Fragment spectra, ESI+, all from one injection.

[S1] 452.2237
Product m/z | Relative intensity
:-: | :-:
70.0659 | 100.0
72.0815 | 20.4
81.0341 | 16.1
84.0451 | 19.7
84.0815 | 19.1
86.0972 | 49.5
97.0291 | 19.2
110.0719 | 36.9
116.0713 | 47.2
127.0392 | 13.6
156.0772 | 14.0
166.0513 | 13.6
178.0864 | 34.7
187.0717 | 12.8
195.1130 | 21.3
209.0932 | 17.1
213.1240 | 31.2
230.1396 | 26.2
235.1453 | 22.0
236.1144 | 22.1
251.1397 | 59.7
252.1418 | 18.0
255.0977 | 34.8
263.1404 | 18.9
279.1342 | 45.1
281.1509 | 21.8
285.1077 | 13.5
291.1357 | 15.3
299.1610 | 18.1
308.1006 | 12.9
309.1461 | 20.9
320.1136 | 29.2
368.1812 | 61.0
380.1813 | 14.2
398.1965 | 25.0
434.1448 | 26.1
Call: Low-mass fragments fit 156.0772 C6H10N3O2+, 127.0392 C6H7O3+, 116.0713 C5H10NO2+, 110.0719 C5H8N3+, 97.0291 C5H5O2+, 86.0972 C5H12N+, 84.0815 C5H10N+, 84.0451 C4H6NO+, 81.0341 C5H5O+, 72.0815 C4H10N+, 70.0659 C4H8N+. Commonly read as 110.0719 (histidine immonium), 86.0972 (leucine or isoleucine immonium), 84.0815 (lysine or pipecolate immonium), though other structures fit. No formula scored well. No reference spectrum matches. Eluted at 5.7 min.

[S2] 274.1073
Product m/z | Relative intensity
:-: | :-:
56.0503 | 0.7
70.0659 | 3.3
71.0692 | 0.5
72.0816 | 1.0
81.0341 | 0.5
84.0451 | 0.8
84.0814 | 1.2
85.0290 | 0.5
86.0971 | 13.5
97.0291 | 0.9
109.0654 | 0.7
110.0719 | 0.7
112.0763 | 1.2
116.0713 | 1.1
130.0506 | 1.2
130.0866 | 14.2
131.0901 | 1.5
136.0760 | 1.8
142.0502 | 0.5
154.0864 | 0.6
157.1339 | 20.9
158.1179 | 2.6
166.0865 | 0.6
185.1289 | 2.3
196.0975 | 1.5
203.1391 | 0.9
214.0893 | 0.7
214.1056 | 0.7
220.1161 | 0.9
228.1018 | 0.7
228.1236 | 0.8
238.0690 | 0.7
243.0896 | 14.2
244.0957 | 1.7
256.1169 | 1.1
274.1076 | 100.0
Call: Tentative composition C15H16NO4+. This ion alone may not settle the call. Eluted at 5.8 min.

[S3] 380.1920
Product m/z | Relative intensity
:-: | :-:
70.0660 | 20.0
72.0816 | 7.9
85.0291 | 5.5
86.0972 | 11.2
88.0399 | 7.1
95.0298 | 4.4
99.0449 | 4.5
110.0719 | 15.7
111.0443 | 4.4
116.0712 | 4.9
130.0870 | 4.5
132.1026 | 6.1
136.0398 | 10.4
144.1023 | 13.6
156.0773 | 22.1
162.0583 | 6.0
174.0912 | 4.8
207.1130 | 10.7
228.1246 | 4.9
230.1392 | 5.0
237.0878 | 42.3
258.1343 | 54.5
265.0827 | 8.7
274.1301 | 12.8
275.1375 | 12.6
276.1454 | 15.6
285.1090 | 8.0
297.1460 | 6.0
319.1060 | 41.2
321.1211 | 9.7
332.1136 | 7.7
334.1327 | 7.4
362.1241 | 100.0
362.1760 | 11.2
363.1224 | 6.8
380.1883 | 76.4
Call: Low-mass fragments fit 156.0773 C6H10N3O2+, 144.1023 C7H14NO2+, 132.1026 C6H14NO2+, 110.0719 C5H8N3+, 88.0399 C3H6NO2+, 86.0972 C5H12N+, 85.0291 C4H5O2+, 72.0816 C4H10N+, 70.0660 C4H8N+. Commonly read as 110.0719 (histidine immonium), 70.0660 (proline immonium), though other structures fit. No formula scored well. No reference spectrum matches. Eluted at 5.7 min.

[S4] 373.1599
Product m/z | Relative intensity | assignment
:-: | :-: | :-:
70.0659 | 37.3 | C4H8N+
72.0816 | 27.2 | C4H10N+
81.0344 | 6.4 | C5H5O+
84.0453 | 10.2 | C4H6NO+
84.0815 | 7.6 | C5H10N+
85.0292 | 5.3 | C4H5O2+
86.0972 | 13.9 | C5H12N+
97.0291 | 49.5 | C5H5O2+
109.0294 | 5.6 | C6H5O2+
110.0719 | 8.5 | 
116.0711 | 11.7 | C5H10NO2+
118.0868 | 16.4 | C5H12NO2+
127.0396 | 13.0 | C6H7O3+
130.0868 | 14.3 | C6H12NO2+
152.0711 | 5.2 | C8H10NO2+
164.0709 | 5.6 | C9H10NO2+
170.0818 | 5.2 | C8H12NO3+
173.0928 | 10.9 | C7H13N2O3+
183.1135 | 50.8 | C9H15N2O2+ (C7H10O6 lost)
192.0661 | 59.6 | C10H10NO3+ (C6H15NO5 lost)
193.0974 | 7.3 | C10H13N2O2+ (C6H12O6 lost)
195.1132 | 13.6 | C10H15N2O2+ (C6H10O6 lost)
198.0947 | 5.3 | 
199.1088 | 5.9 | C9H15N2O3+ (C7H10O5 lost)
211.1081 | 17.0 | C10H15N2O3+ (C6H10O5 lost)
220.0610 | 14.3 | 
229.1192 | 100.0 | C10H17N2O4+ (C6H8O4 lost)
239.1016 | 7.9 | 
241.1198 | 15.5 | C11H17N2O4+ (C5H8O4 lost)
261.1237 | 7.2 | C14H17N2O3+ (C2H8O5 lost)
289.1192 | 7.9 | C15H17N2O4+ (CH8O4 lost)
307.1302 | 20.0 | C15H19N2O5+ (CH6O3 lost)
309.1454 | 5.8 | C15H21N2O5+ (CH2O2 + H2O lost)
337.1408 | 24.1 | C16H21N2O6+ (2 H2O lost)
355.1523 | 15.3 | C16H23N2O7+ (H2O lost)
356.1351 | 9.7 | C16H22NO8+ (NH3 lost)
Call: Tentative composition C16H25N2O8+. Estimated probability 0.80. Eluted at 5.7 min.

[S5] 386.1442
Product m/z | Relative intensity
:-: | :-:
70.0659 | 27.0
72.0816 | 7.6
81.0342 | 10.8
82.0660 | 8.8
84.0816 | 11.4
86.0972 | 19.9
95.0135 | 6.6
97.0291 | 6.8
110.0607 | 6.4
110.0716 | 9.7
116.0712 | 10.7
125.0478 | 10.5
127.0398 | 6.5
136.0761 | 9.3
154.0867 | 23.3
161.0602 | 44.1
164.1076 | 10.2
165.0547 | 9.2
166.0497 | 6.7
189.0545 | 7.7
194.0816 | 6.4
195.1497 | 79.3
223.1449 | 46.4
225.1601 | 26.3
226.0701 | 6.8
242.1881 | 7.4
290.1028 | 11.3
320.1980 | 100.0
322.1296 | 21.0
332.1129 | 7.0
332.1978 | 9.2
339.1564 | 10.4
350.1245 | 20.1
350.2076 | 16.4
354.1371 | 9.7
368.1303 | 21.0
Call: Precursor loses 2 H2O to 350.1245, CH2O2 + H2O to 322.1296. Low-mass fragments fit 164.1076 C10H14NO+, 154.0867 C8H12NO2+, 136.0761 C8H10NO+, 127.0398 C6H7O3+, 116.0712 C5H10NO2+, 110.0716 C5H8N3+, 110.0607 C6H8NO+, 97.0291 C5H5O2+, 95.0135 C5H3O2+, 86.0972 C5H12N+, 84.0816 C5H10N+, 82.0660 C5H8N+, 81.0342 C5H5O+, 72.0816 C4H10N+, 70.0659 C4H8N+. Commonly read as 86.0972 (leucine or isoleucine immonium), 70.0659 (proline immonium), though other structures fit. No formula scored well. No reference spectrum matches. Eluted at 5.8 min.

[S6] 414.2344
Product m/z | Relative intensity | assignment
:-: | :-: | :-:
70.0660 | 10.9 | C4H8N+
72.0816 | 3.6 | C4H10N+
84.0451 | 2.1 | C4H6NO+
84.0815 | 2.2 | C5H10N+
86.0971 | 6.1 | C5H12N+
102.0557 | 1.9 | 
110.0716 | 3.1 | C5H8N3+
111.0446 | 2.5 | C6H7O2+
116.0711 | 2.8 | C5H10NO2+
130.0501 | 1.9 | 
144.0659 | 5.8 | C6H10NO3+
144.1028 | 1.8 | 
147.0769 | 2.8 | C5H11N2O3+
178.0867 | 3.7 | C10H12NO2+
181.1339 | 2.8 | C10H17N2O+
183.1501 | 3.9 | C10H19N2O+
186.0885 | 2.3 | C7H12N3O3+
187.1079 | 3.3 | C8H15N2O3+
188.1037 | 3.1 | C7H14N3O3+
204.0984 | 6.9 | C7H14N3O4+
211.1447 | 31.1 | C11H19N2O2+
234.0770 | 2.7 | 
244.1295 | 2.1 | C10H18N3O4+ (C8H14N2O2 lost)
252.0872 | 4.4 | C12H14NO5+ (C6H18N4O lost)
253.1663 | 4.4 | 
270.1937 | 8.0 | C12H24N5O2+ (C6H8O4 lost)
282.1208 | 2.0 | 
306.1909 | 3.2 | 
322.1888 | 4.9 | C15H24N5O3+ (C3H8O3 lost)
336.2033 | 2.4 | C16H26N5O3+ (C2H6O3 lost)
378.1567 | 2.1 | 
378.2130 | 1.8 | 
396.1696 | 4.2 | 
396.2254 | 52.2 | C18H30N5O5+ (H2O lost)
397.2115 | 6.2 | C18H29N4O6+ (NH3 lost)
414.2373 | 100.0 | C18H32N5O6+ (precursor)
Call: Tentative composition C18H32N5O6+. Estimated probability 0.89. Eluted at 5.7 min.

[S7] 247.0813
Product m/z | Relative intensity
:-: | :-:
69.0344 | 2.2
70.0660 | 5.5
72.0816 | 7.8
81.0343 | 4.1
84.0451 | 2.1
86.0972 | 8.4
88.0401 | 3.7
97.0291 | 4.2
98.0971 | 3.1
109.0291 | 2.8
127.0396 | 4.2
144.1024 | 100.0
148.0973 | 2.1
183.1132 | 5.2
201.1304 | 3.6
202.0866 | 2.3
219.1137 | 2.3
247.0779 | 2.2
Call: Tentative composition C10H15O7+. The call may need more than this one scan. Much of the strong signal is not assigned to this ion. Eluted at 5.7 min.

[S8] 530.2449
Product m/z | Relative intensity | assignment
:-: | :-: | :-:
70.0660 | 39.5 | C4H8N+
72.0817 | 9.5 | C4H10N+
73.0293 | 7.7 | C3H5O2+
81.0343 | 7.6 | C5H5O+
84.0454 | 9.5 | C4H6NO+
84.0815 | 10.0 | C5H10N+
85.0293 | 10.7 | C4H5O2+
86.0972 | 13.1 | C5H12N+
96.0452 | 6.7 | C5H6NO+
97.0289 | 11.9 | C5H5O2+
102.0557 | 9.6 | C4H8NO2+
109.0290 | 6.3 | C6H5O2+
110.0719 | 40.0 | C5H8N3+
116.0713 | 7.1 | C5H10NO2+
126.0551 | 6.1 | C6H8NO2+
127.0394 | 7.2 | C6H7O3+
128.0712 | 6.5 | C6H10NO2+
130.0507 | 6.6 | C5H8NO3+
136.0761 | 7.8 | C8H10NO+
156.0773 | 100.0 | C6H10N3O2+
173.0927 | 7.2 | C7H13N2O3+
182.0814 | 9.1 | C9H12NO3+
188.0924 | 21.6 | C8H14NO4+
208.0614 | 9.9 | C10H10NO4+
216.0862 | 11.7 | C7H12N4O4+•
227.1043 | 5.7 | C10H15N2O4+
238.0723 | 8.5 | C11H12NO5+
244.0820 | 30.3 | C10H14NO6+
245.1143 | 8.2 | C10H17N2O5+
262.0932 | 8.4 | C10H16NO7+
266.0894 | 7.2 | C10H12N5O4+
280.1191 | 5.9 | C14H18NO5+
308.1148 | 10.3 | C15H18NO6+
326.1249 | 14.6 | C15H20NO7+
494.2221 | 6.4 | 
512.2472 | 16.8 | 
Call: Tentative composition C22H36N5O10+. The call may need more than this one scan. Estimated probability 0.74. Eluted at 5.7 min.

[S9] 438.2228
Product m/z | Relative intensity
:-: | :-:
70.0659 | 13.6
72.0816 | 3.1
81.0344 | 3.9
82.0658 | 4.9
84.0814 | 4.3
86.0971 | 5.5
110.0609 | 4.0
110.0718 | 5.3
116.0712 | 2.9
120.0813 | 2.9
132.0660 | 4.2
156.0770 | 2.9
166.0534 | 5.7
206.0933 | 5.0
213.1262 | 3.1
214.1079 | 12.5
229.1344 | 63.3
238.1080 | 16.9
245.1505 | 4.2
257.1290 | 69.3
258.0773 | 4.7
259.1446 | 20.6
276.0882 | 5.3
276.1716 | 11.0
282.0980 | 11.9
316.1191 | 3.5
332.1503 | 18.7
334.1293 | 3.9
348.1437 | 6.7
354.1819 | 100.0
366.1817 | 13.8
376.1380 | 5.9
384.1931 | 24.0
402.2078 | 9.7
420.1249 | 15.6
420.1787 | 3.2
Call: Precursor loses 3 H2O to 384.1931, C6H10O5 to 276.1716. Low-mass fragments fit 110.0718 C5H8N3+, 86.0971 C5H12N+, 70.0659 C4H8N+. Tentative formulas, best first: C21H32N3O7+ (85% of fragment height). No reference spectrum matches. Eluted at 5.8 min.

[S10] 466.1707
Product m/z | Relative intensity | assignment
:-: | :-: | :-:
70.0659 | 10.7 | C4H8N+
72.0817 | 2.7 | C4H10N+
73.0289 | 2.0 | C3H5O2+
81.0344 | 2.3 | C5H5O+
84.0451 | 3.1 | C4H6NO+
84.0815 | 2.6 | C5H10N+
85.0287 | 2.0 | C4H5O2+
86.0972 | 6.2 | C5H12N+
97.0290 | 2.5 | C5H5O2+
102.0552 | 1.8 | C4H8NO2+
110.0718 | 4.7 | 
116.0709 | 2.1 | C5H10NO2+
128.0716 | 2.4 | C6H10NO2+
144.1027 | 2.8 | C7H14NO2+
156.0774 | 2.3 | 
180.1020 | 1.6 | C10H14NO2+
181.0970 | 2.0 | 
192.0658 | 1.9 | C10H10NO3+
195.1127 | 3.3 | 
203.1395 | 1.5 | 
206.1022 | 1.9 | 
235.1448 | 3.4 | 
236.1155 | 2.2 | 
263.1386 | 2.1 | 
265.1555 | 5.6 | 
266.1574 | 2.1 | 
279.1341 | 1.9 | 
283.1657 | 1.7 | 
286.1069 | 3.2 | C13H18O7+•
293.1500 | 2.3 | 
295.1651 | 1.6 | 
304.1187 | 6.3 | C16H18NO5+ (C6H10O5 lost)
382.1987 | 3.7 | 
430.1514 | 2.4 | C22H24NO8+ (2 H2O lost)
448.1613 | 11.3 | C22H26NO9+ (H2O lost)
466.1717 | 100.0 | C22H28NO10+ (precursor)
Call: Tentative composition C22H28NO10+. Estimated probability 0.56. Eluted at 5.8 min.

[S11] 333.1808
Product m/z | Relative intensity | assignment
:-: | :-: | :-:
70.0659 | 5.3 | C4H8N+
72.0816 | 2.5 | 
84.0814 | 2.5 | 
86.0972 | 6.7 | C5H12N+
110.0719 | 4.9 | 
118.0504 | 2.1 | 
121.0653 | 100.0 | C8H9O+
122.0687 | 2.9 | 
126.0553 | 2.3 | 
130.0503 | 3.2 | 
130.0867 | 5.8 | C6H12NO2+
152.0825 | 4.9 | 
154.0500 | 2.8 | 
156.0778 | 2.3 | 
158.1181 | 5.9 | C8H16NO2+ (C10H9NO2 lost)
172.0610 | 2.6 | 
180.0787 | 2.9 | 
195.1135 | 3.1 | 
209.1291 | 8.3 | C11H17N2O2+ (C7H8O2 lost)
213.1240 | 65.5 | C10H17N2O3+ (C8H8O lost)
214.1272 | 2.8 | 
231.1348 | 3.1 | 
267.1346 | 2.4 | 
287.1633 | 3.8 | 
315.1327 | 2.7 | 
333.1819 | 40.5 | C18H25N2O4+ (precursor)
Call: Tentative composition C18H25N2O4+. Estimated probability 0.60. Eluted at 5.8 min.

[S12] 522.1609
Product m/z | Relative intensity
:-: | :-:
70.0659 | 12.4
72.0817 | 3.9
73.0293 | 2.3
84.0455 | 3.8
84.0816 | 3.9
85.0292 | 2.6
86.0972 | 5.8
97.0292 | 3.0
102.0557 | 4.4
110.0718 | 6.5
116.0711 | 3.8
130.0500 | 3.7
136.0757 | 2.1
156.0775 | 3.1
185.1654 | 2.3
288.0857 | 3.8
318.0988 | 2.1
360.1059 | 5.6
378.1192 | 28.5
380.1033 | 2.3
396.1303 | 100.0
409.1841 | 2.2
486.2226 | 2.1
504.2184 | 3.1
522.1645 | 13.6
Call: Low-mass fragments fit 110.0718 C5H8N3+, 86.0972 C5H12N+, 70.0659 C4H8N+. No formula scored well. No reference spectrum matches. Eluted at 5.7 min.

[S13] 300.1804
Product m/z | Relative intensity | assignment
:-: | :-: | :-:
59.0738 | 13.5 | 
70.0659 | 11.6 | C4H8N+
72.0816 | 7.3 | C4H10N+
81.0343 | 4.7 | C5H5O+
84.0814 | 4.8 | C5H10N+
86.0972 | 10.4 | C5H12N+
97.0290 | 7.7 | C5H5O2+
104.1076 | 16.1 | C5H14NO+ (C10H12O4 lost)
108.0452 | 2.8 | 
110.0716 | 3.2 | 
121.0658 | 2.9 | 
126.0554 | 7.4 | C6H8NO2+ (C9H18O3 lost)
136.0620 | 3.7 | 
137.0602 | 8.6 | C8H9O2+ (C7H17NO3 lost)
138.0919 | 5.2 | C8H12NO+ (C7H14O4 lost)
144.1023 | 3.4 | 
157.0978 | 8.9 | 
164.1071 | 5.3 | C10H14NO+ (C5H12O4 lost)
193.0974 | 3.0 | 
197.1284 | 2.9 | 
201.1239 | 3.9 | 
205.0973 | 4.0 | 
210.1127 | 11.3 | C11H16NO3+ (C4H10O2 lost)
212.1287 | 100.0 | C11H18NO3+ (C4H8O2 lost)
213.1352 | 10.4 | 
223.1083 | 5.7 | 
236.1288 | 4.6 | C13H18NO3+ (C2H8O2 lost)
241.1187 | 7.6 | 
252.1234 | 8.9 | C13H18NO4+ (C2H8O lost)
255.1340 | 3.3 | 
264.1237 | 6.0 | 
265.1187 | 10.1 | 
282.0984 | 6.3 | 
282.1349 | 29.3 | 
283.1311 | 8.7 | 
300.1821 | 75.0 | C15H26NO5+ (precursor)
Call: Tentative composition C15H26NO5+. Estimated probability 0.72. Eluted at 5.8 min.

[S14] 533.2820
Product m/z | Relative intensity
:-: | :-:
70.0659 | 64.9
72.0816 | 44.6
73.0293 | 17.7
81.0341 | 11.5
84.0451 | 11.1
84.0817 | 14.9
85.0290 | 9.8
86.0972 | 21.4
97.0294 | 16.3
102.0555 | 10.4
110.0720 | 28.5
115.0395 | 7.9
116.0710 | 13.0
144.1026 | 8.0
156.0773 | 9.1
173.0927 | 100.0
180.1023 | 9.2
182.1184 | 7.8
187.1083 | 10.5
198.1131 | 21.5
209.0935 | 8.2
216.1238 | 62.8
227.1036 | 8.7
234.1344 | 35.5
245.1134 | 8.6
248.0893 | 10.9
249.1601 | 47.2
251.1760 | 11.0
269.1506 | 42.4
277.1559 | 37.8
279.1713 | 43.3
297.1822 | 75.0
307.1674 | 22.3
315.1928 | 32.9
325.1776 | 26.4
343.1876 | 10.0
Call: Low-mass fragments fit 173.0927 C7H13N2O3+, 156.0773 C6H10N3O2+, 144.1026 C7H14NO2+, 116.0710 C5H10NO2+, 115.0395 C5H7O3+, 110.0720 C5H8N3+, 102.0555 C4H8NO2+, 97.0294 C5H5O2+, 86.0972 C5H12N+, 85.0290 C4H5O2+, 84.0817 C5H10N+, 84.0451 C4H6NO+, 81.0341 C5H5O+, 73.0293 C3H5O2+, 72.0816 C4H10N+, 70.0659 C4H8N+. Commonly read as 110.0720 (histidine immonium), 86.0972 (leucine or isoleucine immonium), 70.0659 (proline immonium), though other structures fit. Tentative formulas, best first: C23H41N4O10+ (100% of fragment height). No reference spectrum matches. Eluted at 5.8 min.

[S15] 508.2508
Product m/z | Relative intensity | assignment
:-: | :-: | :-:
70.0659 | 14.6 | C4H8N+
72.0817 | 8.6 | C4H10N+
81.0341 | 4.0 | C5H5O+
86.0972 | 11.6 | C5H12N+
97.0292 | 4.7 | C5H5O2+
110.0720 | 8.3 | C5H8N3+
150.0913 | 6.4 | C9H12NO+
164.1073 | 10.2 | C10H14NO+
180.1020 | 5.8 | C10H14NO2+
182.1180 | 4.9 | C10H16NO2+
185.1655 | 15.4 | C10H21N2O+
194.1180 | 7.1 | C11H16NO2+
196.1337 | 11.0 | C11H18NO2+
198.1130 | 12.3 | C10H16NO3+
212.1289 | 8.4 | C11H18NO3+
213.1241 | 5.5 | C10H17N2O3+
213.1606 | 8.4 | C11H21N2O2+
216.1237 | 17.0 | C10H18NO4+
230.1395 | 27.8 | C11H20NO4+
248.1495 | 9.5 | C11H22NO5+
263.1760 | 100.0 | C15H23N2O2+
265.1906 | 6.7 | 
275.1758 | 11.3 | C16H23N2O2+
291.1713 | 32.6 | 
293.1868 | 30.8 | C16H25N2O3+
303.1718 | 7.5 | 
311.1257 | 9.9 | 
311.1973 | 32.3 | C16H27N2O4+ (C5H11NO7 lost)
321.1813 | 8.0 | 
325.1381 | 4.0 | 
329.2072 | 8.6 | 
341.1355 | 4.3 | 
406.1989 | 5.2 | C20H28N3O6+ (CH10O5 lost)
424.2102 | 32.1 | C20H30N3O7+ (CH8O4 lost)
436.2090 | 7.1 | C21H30N3O7+ (H8O4 lost)
454.2209 | 14.0 | C21H32N3O8+ (3 H2O lost)
Call: Likely formula C21H37N3O11 ([M+H]+, ion C21H38N3O11+). Estimated probability 0.87. Eluted at 5.7 min.

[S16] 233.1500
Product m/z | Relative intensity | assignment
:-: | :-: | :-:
55.0551 | 2.7 | 
56.0503 | 5.4 | C3H6N+ (C7H15NO4 lost)
58.0660 | 2.7 | 
70.0660 | 15.9 | C4H8N+ (C6H13NO4 lost)
72.0816 | 46.5 | C4H10N+ (C6H11NO4 lost)
74.0608 | 81.7 | C3H8NO+ (C7H13NO3 lost)
84.0453 | 2.5 | 
86.0972 | 38.1 | C5H12N+ (C5H9NO4 lost)
101.0716 | 3.5 | 
110.0719 | 3.7 | 
132.0117 | 2.1 | 
132.1024 | 29.5 | C6H14NO2+ (C4H7NO2 lost)
156.0774 | 8.8 | 
169.1340 | 3.8 | 
187.0871 | 100.0 | 
187.1445 | 23.7 | C9H19N2O2+ (CH2O2 lost)
188.0720 | 2.1 | 
188.0907 | 6.1 | 
188.1287 | 7.8 | C9H18NO3+ (CH3NO lost)
215.0822 | 2.8 | 
215.1409 | 3.9 | 
216.1603 | 2.4 | 
Call: Likely formula C10H20N2O4 ([M+H]+, ion C10H21N2O4+). Class: Carboxylic acids and derivatives. Estimated probability 0.99. Eluted at 5.7 min.
Ranked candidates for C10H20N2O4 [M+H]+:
- 7% Thr-Ile, CCC(C)C(NC(=O)C(N)C(C)O)C(=O)O
- 3% Threonylleucine, CC(C)CC(NC(=O)C(N)C(C)O)C(=O)O
- 90% none of these

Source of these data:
Source given for the study: cereal vinegar sediment (food)
Instrument: Q Exactive HF-X
Study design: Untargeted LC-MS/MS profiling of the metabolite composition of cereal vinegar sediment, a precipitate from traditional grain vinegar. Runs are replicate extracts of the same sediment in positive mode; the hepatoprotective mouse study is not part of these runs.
Material: cereal vinegar sediment
Method: positive mode, HSS T3, Q Exactive HF-X
Extract: 80% methanol
Title: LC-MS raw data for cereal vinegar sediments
Tags: cereal vinegar sediment, LC-MS
Accession: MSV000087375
